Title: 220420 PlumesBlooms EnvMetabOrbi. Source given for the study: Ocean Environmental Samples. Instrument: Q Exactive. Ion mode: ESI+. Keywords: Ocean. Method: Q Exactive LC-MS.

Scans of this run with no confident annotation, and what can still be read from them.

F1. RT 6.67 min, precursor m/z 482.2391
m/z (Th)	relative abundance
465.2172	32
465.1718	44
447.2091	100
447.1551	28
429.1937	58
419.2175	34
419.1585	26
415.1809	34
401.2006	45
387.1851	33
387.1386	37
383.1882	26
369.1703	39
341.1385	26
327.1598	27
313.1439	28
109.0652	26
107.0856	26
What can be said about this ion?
Ion formula C24H36NO9+; adduct and structure open. This scan alone may not settle the call.

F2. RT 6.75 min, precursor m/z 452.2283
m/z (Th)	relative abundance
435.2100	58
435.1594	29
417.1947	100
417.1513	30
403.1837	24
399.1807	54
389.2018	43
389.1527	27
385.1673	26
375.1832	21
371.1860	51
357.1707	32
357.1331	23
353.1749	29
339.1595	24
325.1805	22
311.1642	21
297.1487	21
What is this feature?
Ion C23H34NO8+, likely [M+NH4]+ of C23H30O8; structure open.
Annotated peaks: m/z 311.1642 C20H23O3+; m/z 325.1805 C21H25O3+; m/z 339.1595 C21H23O4+; m/z 353.1749 C22H25O4+; m/z 357.1331 C20H21O6+; m/z 357.1707 C21H25O5+; m/z 371.1860 C22H27O5+; m/z 399.1807 C23H27O6+

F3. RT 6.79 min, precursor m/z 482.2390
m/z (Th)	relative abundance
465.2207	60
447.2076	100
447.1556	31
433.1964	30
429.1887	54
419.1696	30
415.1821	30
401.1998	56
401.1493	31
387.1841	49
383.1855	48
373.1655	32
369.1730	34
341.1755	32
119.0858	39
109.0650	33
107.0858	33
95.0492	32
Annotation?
Ion C24H36NO9+, likely [M+NH4]+ of C24H32O9; structure open. This scan alone may not settle the call.
Annotated peaks: m/z 95.0492 C6H7O+; m/z 107.0858 C8H11+; m/z 109.0650 C7H9O+; m/z 119.0858 C9H11+; m/z 341.1755 C21H25O4+; m/z 373.1655 C21H25O6+; m/z 383.1855 C23H27O5+; m/z 419.1696 C22H27O8+

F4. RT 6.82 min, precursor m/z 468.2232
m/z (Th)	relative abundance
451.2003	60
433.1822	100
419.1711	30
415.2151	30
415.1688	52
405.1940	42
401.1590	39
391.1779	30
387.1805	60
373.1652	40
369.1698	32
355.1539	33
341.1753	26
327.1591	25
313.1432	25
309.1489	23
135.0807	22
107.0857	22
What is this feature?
Ion C23H34NO9+, likely [M+NH4]+ of C23H30O9; structure open.
Annotated peaks: m/z 107.0857 C8H11+; m/z 135.0807 C9H11O+; m/z 309.1489 C20H21O3+; m/z 327.1591 C20H23O4+; m/z 341.1753 C21H25O4+; m/z 355.1539 C21H23O5+; m/z 369.1698 C22H25O5+; m/z 373.1652 C21H25O6+; m/z 387.1805 C22H27O6+; m/z 401.1590 C22H25O7+; m/z 419.1711 C22H27O8+

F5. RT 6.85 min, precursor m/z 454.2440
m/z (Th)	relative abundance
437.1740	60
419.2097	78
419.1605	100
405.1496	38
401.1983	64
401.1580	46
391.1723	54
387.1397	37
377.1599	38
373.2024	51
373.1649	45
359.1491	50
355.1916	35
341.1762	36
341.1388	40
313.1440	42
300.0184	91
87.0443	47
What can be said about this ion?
Ion formula C23H36NO8+; adduct and structure open.

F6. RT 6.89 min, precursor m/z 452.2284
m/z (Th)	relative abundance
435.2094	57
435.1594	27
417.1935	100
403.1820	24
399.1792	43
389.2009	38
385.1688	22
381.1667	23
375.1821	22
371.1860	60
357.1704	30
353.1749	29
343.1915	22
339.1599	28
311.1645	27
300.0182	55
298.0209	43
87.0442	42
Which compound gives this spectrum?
Best ion formula, uncertain: C23H34NO8+. This ion alone may not settle the call.

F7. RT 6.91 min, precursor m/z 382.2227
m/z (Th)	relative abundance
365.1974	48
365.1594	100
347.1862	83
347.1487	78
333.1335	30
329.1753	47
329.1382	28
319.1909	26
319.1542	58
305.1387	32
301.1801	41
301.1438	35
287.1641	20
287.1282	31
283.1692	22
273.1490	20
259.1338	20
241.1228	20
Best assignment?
Ion C20H32NO6+, likely [M+NH4]+ of C20H28O6; structure open.
Annotated peaks: m/z 273.1490 C17H21O3+; m/z 283.1692 C19H23O2+; m/z 287.1282 C17H19O4+; m/z 287.1641 C18H23O3+; m/z 301.1438 C18H21O4+; m/z 301.1801 C19H25O3+; m/z 305.1387 C17H21O5+; m/z 319.1542 C18H23O5+; m/z 319.1909 C19H27O4+; m/z 329.1753 C20H25O4+; m/z 347.1862 C20H27O5+; m/z 365.1974 C20H29O6+

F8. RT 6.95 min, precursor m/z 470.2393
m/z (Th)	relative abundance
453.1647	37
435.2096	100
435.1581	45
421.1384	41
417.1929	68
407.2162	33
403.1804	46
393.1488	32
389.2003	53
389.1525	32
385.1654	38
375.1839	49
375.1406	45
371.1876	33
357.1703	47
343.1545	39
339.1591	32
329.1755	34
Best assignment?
Ion formula C23H36NO9+; adduct and structure open.
